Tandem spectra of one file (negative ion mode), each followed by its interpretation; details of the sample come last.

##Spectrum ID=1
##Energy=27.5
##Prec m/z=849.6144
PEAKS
MZ=78.959|INT=170(O3P-) MZ=91.971|INT=59 MZ=91.976|INT=212 MZ=168.044|INT=693(C4H11NO4P-) MZ=230.104|INT=55(C10H16NO5-) MZ=250.093|INT=63 MZ=255.234|INT=91(C16H31O2-) MZ=287.691|INT=63
MZ=327.233|INT=97 MZ=376.441|INT=64 MZ=789.593|INT=999(C46H82N2O6P- (loss of C2H4O2))
$$$$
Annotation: Tentatively the lipid SM 42:6;O2 (C47H85N2O6P, [M+HCOO]-). It comes off at 502 s.

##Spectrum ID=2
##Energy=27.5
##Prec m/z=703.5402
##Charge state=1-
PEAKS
MZ=54.947|INT=69 MZ=78.960|INT=228(O3P-) MZ=91.976|INT=361 MZ=132.960|INT=75 MZ=134.886|INT=78 MZ=168.044|INT=999(C4H11NO4P-) MZ=299.361|INT=81 MZ=358.857|INT=76
MZ=449.157|INT=92 MZ=555.080|INT=91 MZ=703.542|INT=398(C38H76N2O7P- precursor)
$$$$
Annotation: Best ion formula, uncertain: C38H76N2O7P-. Another ion of the same compound would help confirm this. It comes off at 474 s.

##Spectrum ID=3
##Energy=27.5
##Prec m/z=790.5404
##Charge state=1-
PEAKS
MZ=91.977|INT=712 MZ=98.088|INT=205 MZ=125.106|INT=206 MZ=253.218|INT=489(C16H29O2-) MZ=279.233|INT=893(C18H31O2-) MZ=283.242|INT=237(C21H31-) MZ=303.233|INT=999(C20H31O2-) MZ=327.234|INT=296
MZ=329.248|INT=302(C22H33O2-) MZ=714.243|INT=230
$$$$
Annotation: Ion C45H77NO8P-, likely [M-H]- of C45H78NO8P; structure open. Likely class: Glycerophospholipids. It comes off at 486 s.
Possible structures for C45H78NO8P [M-H]- (probability): PE-NMe2(20:4(8Z,11Z,14Z,17Z)/18:2(9Z,12Z)), CCC=CCC=CCC=CCC=CCCCCCCC(=O)OCC(COP(=O)(O)OCCN(C)C)OC(=O)CCCCCCCC=CCC=CCCCCC 0.21; PE-NMe2(18:2(9Z,12Z)/20:4(8Z,11Z,14Z,17Z)), CCC=CCC=CCC=CCC=CCCCCCCC(=O)OC(COC(=O)CCCCCCCC=CCC=CCCCCC)COP(=O)(O)OCCN(C)C 0.17; PE-NMe2(16:1(9Z)/22:5(7Z,10Z,13Z,16Z,19Z)), CCC=CCC=CCC=CCC=CCC=CCCCCCC(=O)OC(COC(=O)CCCCCCCC=CCCCCCC)COP(=O)(O)OCCN(C)C 0.05; PE-NMe2(22:5(7Z,10Z,13Z,16Z,19Z)/16:1(9Z)), CCC=CCC=CCC=CCC=CCC=CCCCCCC(=O)OCC(COP(=O)(O)OCCN(C)C)OC(=O)CCCCCCCC=CCCCCCC 0.04; something else 0.53

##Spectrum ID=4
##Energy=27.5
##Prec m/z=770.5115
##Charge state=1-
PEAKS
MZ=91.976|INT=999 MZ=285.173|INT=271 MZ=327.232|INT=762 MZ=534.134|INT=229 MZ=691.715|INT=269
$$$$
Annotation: Best ion formula, uncertain: C45H73NO7P-. This scan alone may not settle the call. It comes off at 506 s.

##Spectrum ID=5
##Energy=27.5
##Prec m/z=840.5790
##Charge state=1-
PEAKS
MZ=59.014|INT=51(C2H3O2-) MZ=70.960|INT=42 MZ=91.974|INT=175 MZ=111.857|INT=39 MZ=159.159|INT=42 MZ=279.233|INT=999(C18H31O2-) MZ=279.262|INT=74 MZ=303.234|INT=179(C20H31O2-)
MZ=469.505|INT=47 MZ=481.468|INT=52 MZ=504.310|INT=44(C25H47NO7P-) MZ=633.220|INT=50
$$$$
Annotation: Ion C46H83NO10P-, likely [M+HCOO]- of C45H82NO8P; structure open. Likely class: Glycerophospholipids. This scan alone may not settle the call. It comes off at 483 s.

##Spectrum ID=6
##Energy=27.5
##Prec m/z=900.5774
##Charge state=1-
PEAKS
MZ=91.976|INT=303 MZ=149.913|INT=55 MZ=224.070|INT=75(C7H15NO5P-) MZ=259.243|INT=113(C19H31-) MZ=283.245|INT=163(C21H31-) MZ=285.261|INT=130(C21H33-) MZ=303.233|INT=999(C20H31O2-) MZ=305.250|INT=405(C20H33O2-)
MZ=327.233|INT=275 MZ=329.248|INT=357(C22H33O2-) MZ=375.673|INT=63 MZ=458.242|INT=67 MZ=782.269|INT=59
$$$$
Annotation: Best ion formula, uncertain: C51H83NO10P-. Likely class: Glycerophospholipids. It comes off at 489 s.

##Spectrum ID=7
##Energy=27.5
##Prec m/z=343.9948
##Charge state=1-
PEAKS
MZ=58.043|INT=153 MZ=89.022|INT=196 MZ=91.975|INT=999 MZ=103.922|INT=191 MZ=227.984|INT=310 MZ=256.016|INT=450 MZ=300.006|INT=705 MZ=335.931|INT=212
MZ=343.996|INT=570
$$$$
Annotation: Neutral losses: CO2 to 300.006. It comes off at 496 s.

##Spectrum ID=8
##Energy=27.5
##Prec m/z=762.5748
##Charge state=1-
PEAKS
MZ=59.014|INT=233(C2H3O2-) MZ=89.025|INT=274(C3H5O3-) MZ=91.973|INT=999 MZ=91.979|INT=305 MZ=101.026|INT=221(C4H5O3-) MZ=119.037|INT=168(C4H7O4-) MZ=129.008|INT=184 MZ=162.868|INT=173
MZ=279.233|INT=395(C18H31O2-) MZ=281.248|INT=200(C18H33O2-) MZ=301.219|INT=263(C20H29O2-) MZ=303.234|INT=785(C20H31O2-)
$$$$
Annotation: Best ion formula, uncertain: C41H80NO11-. Another ion of the same compound would help confirm this. It comes off at 493 s.

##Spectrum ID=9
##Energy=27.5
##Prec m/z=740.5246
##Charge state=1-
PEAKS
MZ=64.963|INT=65 MZ=91.972|INT=121 MZ=91.977|INT=264 MZ=124.969|INT=81 MZ=168.045|INT=86 MZ=192.108|INT=74 MZ=224.071|INT=75 MZ=253.220|INT=252(C16H29O2-)
MZ=255.233|INT=398(C16H31O2-) MZ=277.217|INT=999(C18H29O2-) MZ=279.233|INT=749(C18H31O2-) MZ=305.250|INT=110(C20H33O2-) MZ=343.840|INT=81 MZ=692.481|INT=81
$$$$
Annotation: Ion C41H75NO8P-, likely [M-H]- of C41H76NO8P; structure open. Likely class: Glycerophospholipids. It comes off at 490 s.
Possible structures for C41H76NO8P [M-H]- (probability): CCC=CCC=CCC=CCCCCCCCC(=O)OCC(COP(=O)(O)OCCN(C)C)OC(=O)CCCCCCCCCCCCCCC 0.13; CCC=CCC=CCC=CCCCCCCCC(=O)OC(COC(=O)CCCCCCCCCCCCCCC)COP(=O)(O)OCCN(C)C 0.06; something else 0.81

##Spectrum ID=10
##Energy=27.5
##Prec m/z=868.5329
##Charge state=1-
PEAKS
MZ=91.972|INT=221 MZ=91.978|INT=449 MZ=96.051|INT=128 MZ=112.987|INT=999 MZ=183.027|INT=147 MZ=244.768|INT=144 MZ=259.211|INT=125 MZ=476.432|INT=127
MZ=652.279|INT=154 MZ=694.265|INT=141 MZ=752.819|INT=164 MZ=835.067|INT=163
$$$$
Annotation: Ion formula C44H80NNaO12P-; adduct and structure open. Another ion of the same compound would help confirm this. It comes off at 490 s.

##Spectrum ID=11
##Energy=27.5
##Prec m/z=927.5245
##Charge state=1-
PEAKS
MZ=66.023|INT=87 MZ=73.890|INT=85 MZ=90.055|INT=86 MZ=91.978|INT=261 MZ=152.997|INT=209(C3H6O5P-) MZ=162.869|INT=92 MZ=200.918|INT=96 MZ=215.126|INT=96
MZ=241.013|INT=396(C6H10O8P-) MZ=279.233|INT=370(C18H31O2-) MZ=281.249|INT=397(C18H33O2-) MZ=415.230|INT=115 MZ=417.243|INT=142 MZ=484.911|INT=98 MZ=579.293|INT=151(C27H48O11P-) MZ=624.628|INT=93
MZ=712.797|INT=115 MZ=859.538|INT=999
$$$$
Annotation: Tentatively the lipid PI 38:6 (C47H79O13P, [M+HCOO]-). It comes off at 496 s.

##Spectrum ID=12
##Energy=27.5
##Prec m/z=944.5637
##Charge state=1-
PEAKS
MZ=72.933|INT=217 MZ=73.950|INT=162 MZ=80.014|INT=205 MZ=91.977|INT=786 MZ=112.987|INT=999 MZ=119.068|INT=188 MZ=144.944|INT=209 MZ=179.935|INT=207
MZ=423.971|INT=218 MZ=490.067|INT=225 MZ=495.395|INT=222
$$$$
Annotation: Best ion formula, uncertain: C50H84NNaO12P-. Another ion of the same compound would help confirm this. It comes off at 497 s.

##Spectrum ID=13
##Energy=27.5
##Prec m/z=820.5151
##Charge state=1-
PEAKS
MZ=91.973|INT=103 MZ=91.979|INT=55 MZ=165.992|INT=34 MZ=198.019|INT=51 MZ=229.198|INT=106(C17H25-) MZ=255.206|INT=41 MZ=255.233|INT=999(C16H31O2-) MZ=281.250|INT=49(C18H33O2-)
MZ=283.243|INT=442(C21H31-) MZ=327.233|INT=724 MZ=327.270|INT=61(C23H35O-) MZ=510.286|INT=100 MZ=526.257|INT=41(C26H41NO8P-) MZ=548.100|INT=36
$$$$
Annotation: Ion C45H75NO10P-, likely [M-H]- of C45H76NO10P; structure open. Likely class: Glycerophospholipids. It comes off at 489 s.

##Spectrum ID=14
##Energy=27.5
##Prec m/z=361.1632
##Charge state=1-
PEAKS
MZ=55.938|INT=81 MZ=91.976|INT=154 MZ=164.170|INT=104 MZ=182.060|INT=100 MZ=221.155|INT=672(C14H21O2- (loss of C4H5NaO4)) MZ=236.107|INT=999 MZ=293.176|INT=384
$$$$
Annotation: Ion C18H26NaO6-, likely [M-H+HCOONa]- of C17H26O4; structure open. Another ion of the same compound would help confirm this. It comes off at 479 s.

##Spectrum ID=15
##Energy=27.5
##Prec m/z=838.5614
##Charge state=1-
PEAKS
MZ=66.050|INT=33 MZ=91.974|INT=123 MZ=91.979|INT=67 MZ=97.032|INT=38 MZ=168.045|INT=48 MZ=196.966|INT=36 MZ=259.244|INT=58(C19H31-) MZ=267.232|INT=384(C17H31O2-)
MZ=303.233|INT=999(C20H31O2-) MZ=347.083|INT=37 MZ=367.303|INT=44(C26H39O-) MZ=492.309|INT=65(C24H47NO7P-) MZ=533.587|INT=43
$$$$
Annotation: Ion C46H81NO10P-, likely [M+HCOO]- of C45H80NO8P; structure open. Likely class: Glycerophospholipids. This scan alone may not settle the call. It comes off at 490 s.

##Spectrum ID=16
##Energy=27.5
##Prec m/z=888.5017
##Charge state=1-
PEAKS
MZ=91.975|INT=999 MZ=211.094|INT=214 MZ=255.232|INT=330(C16H31O2-) MZ=327.234|INT=559 MZ=702.753|INT=253
$$$$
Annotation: Best ion formula, uncertain: C46H76NNaO12P-. Another ion of the same compound would help confirm this. It comes off at 499 s.

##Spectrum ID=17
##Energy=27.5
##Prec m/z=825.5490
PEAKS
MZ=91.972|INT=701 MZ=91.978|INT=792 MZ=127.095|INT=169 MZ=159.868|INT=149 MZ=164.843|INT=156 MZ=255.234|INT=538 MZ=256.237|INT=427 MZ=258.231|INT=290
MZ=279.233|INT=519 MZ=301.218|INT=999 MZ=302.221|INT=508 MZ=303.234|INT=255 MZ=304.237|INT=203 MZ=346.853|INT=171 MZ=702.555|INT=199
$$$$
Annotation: Best ion formula, uncertain: C45H79NO10P-. The selected precursor is its M+1 isotope peak. It comes off at 483 s.

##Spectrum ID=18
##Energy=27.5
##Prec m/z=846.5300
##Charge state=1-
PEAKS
MZ=91.048|INT=101 MZ=91.975|INT=783 MZ=92.088|INT=125 MZ=147.934|INT=137 MZ=226.264|INT=117 MZ=281.249|INT=999(C18H33O2-) MZ=283.245|INT=385(C21H31-) MZ=327.232|INT=590
MZ=363.880|INT=120 MZ=582.123|INT=162 MZ=778.384|INT=122
$$$$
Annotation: Likely the lipid PC 38:8 (C46H76NO8P, [M+HCOO]-). It comes off at 502 s.

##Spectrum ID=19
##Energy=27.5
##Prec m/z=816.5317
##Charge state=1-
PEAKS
MZ=82.956|INT=56(ClO3-) MZ=84.051|INT=42 MZ=91.974|INT=218 MZ=144.178|INT=49 MZ=168.044|INT=68 MZ=270.824|INT=54 MZ=279.233|INT=999(C18H31O2-) MZ=303.234|INT=102(C20H31O2-)
MZ=304.172|INT=50(C21H22NO-) MZ=305.247|INT=89 MZ=373.688|INT=57 MZ=751.360|INT=64 MZ=797.275|INT=54
$$$$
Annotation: Ion C44H80ClNO8P-, likely [M+Cl]- of C44H80NO8P; structure open. It comes off at 483 s.

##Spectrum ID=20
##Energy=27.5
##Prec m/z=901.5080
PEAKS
MZ=81.031|INT=58 MZ=91.975|INT=280 MZ=99.085|INT=56 MZ=136.915|INT=63 MZ=152.997|INT=140(C3H6O5P-) MZ=168.044|INT=61 MZ=223.003|INT=68 MZ=241.013|INT=432(C6H10O8P-)
MZ=255.233|INT=364(C16H31O2-) MZ=279.233|INT=327(C18H31O2-) MZ=297.035|INT=102 MZ=303.233|INT=315(C20H31O2-) MZ=304.236|INT=250 MZ=305.249|INT=126(C20H33O2-) MZ=327.232|INT=63 MZ=328.235|INT=80
MZ=329.250|INT=110(C22H33O2-) MZ=330.253|INT=131 MZ=391.225|INT=212(C19H36O6P-) MZ=481.271|INT=68 MZ=553.279|INT=215(C25H46O11P-) MZ=833.519|INT=999
$$$$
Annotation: Best ion formula, uncertain: C46H78O15P-. It comes off at 490 s.

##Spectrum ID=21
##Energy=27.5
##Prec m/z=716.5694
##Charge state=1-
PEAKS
MZ=56.080|INT=189 MZ=59.014|INT=834(C2H3O2-) MZ=61.948|INT=199 MZ=71.014|INT=731(C3H3O2-) MZ=89.025|INT=959(C3H5O3-) MZ=91.976|INT=999 MZ=101.025|INT=611(C4H5O3-) MZ=113.026|INT=366(C5H5O3-)
MZ=119.036|INT=340(C4H7O4-) MZ=218.275|INT=254 MZ=255.232|INT=332(C16H31O2-) MZ=281.249|INT=409(C18H33O2-) MZ=310.275|INT=656(C19H36NO2-) MZ=396.859|INT=279 MZ=414.255|INT=249
$$$$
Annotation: Likely the lipid HexCer 34:0;O3 (C40H79NO9, [M-H]-). It comes off at 493 s.

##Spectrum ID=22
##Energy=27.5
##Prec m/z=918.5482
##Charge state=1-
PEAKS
MZ=91.972|INT=231 MZ=91.978|INT=398 MZ=112.987|INT=999(C4HO4-) MZ=255.233|INT=151(C16H31O2-) MZ=371.231|INT=124(C16H35O9-) MZ=399.862|INT=126
$$$$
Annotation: Best ion formula, uncertain: C48H82NNaO12P-. Another ion of the same compound would help confirm this. It comes off at 486 s.

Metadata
Acquired on: Thermo Q Exactive Orbitrap
Sample: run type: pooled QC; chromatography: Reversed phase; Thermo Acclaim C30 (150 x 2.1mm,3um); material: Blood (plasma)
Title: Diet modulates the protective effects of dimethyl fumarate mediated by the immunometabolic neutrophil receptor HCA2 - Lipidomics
